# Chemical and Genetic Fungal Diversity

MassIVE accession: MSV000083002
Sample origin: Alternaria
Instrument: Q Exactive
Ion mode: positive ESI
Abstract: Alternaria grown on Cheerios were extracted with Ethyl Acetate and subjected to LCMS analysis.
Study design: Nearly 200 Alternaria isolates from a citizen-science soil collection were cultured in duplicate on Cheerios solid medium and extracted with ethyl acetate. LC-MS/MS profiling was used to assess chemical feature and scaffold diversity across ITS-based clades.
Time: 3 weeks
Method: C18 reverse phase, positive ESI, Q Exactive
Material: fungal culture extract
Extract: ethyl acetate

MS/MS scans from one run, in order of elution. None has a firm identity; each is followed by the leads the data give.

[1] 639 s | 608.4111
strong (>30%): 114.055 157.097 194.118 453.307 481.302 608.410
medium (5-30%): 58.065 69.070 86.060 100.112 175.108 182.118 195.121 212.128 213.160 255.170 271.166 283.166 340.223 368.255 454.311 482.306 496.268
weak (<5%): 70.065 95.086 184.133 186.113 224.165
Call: By mass alone: 157.097 C7H13N2O2+, 114.055 C5H8NO2+, 100.112 C6H14N+, 86.060 C4H8NO+, 69.070 C5H9+, 58.065 C3H8N+. Formula: undetermined. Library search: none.

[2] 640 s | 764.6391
strong (>30%): 67.054 [C5H7+] 81.070 [C6H9+] 95.086 [C7H11+] 109.101 [C8H13+] 467.373 [C28H51O5+] 491.374 [C30H51O5+] 575.503 [C37H67O4+]
medium (5-30%): 57.070 [C4H9+] 69.070 [C5H9+] 71.086 [C5H11+] 83.086 [C6H11+] 85.076 85.101 [C6H13+] 87.092 91.054 [C7H7+] 93.070 [C7H9+] 97.101 [C7H13+] 107.086 [C8H11+] 119.086 [C9H11+] 120.966 123.117 [C9H15+] 155.107 [C9H15O2+] 173.118 [C9H17O3+] 239.237 [C16H31O+] 263.237 [C18H31O+] 468.377 492.378 576.508
Call: Best ion formula, uncertain: C46H86NO7+.

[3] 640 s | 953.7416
strong (>30%): 953.739 [C57H102NaO9+ (precursor)]
medium (5-30%): 67.054 [C5H7+] 81.070 [C6H9+] 95.086 [C7H11+] 109.101 [C8H13+] 353.230 [C18H34NaO5+] 406.186 671.485 [C39H68NaO7+] 673.498
weak (<5%): 69.070 [C5H9+] 71.086 [C5H11+] 79.054 [C6H7+] 83.086 [C6H11+] 93.070 [C7H9+] 97.101 [C7H13+] 107.086 [C8H11+] 121.102 123.117 [C9H15+] 135.117 [C10H15+] 275.200 [C18H27O2+] 335.219 [C18H32NaO4+] 337.274 [C21H37O3+] 351.214 [C18H32NaO5+] 388.176 629.479 [C39H65O6+] 657.505 [C39H70NaO6+] 672.486 674.505
Call: Best ion formula, uncertain: C57H102NaO9+.
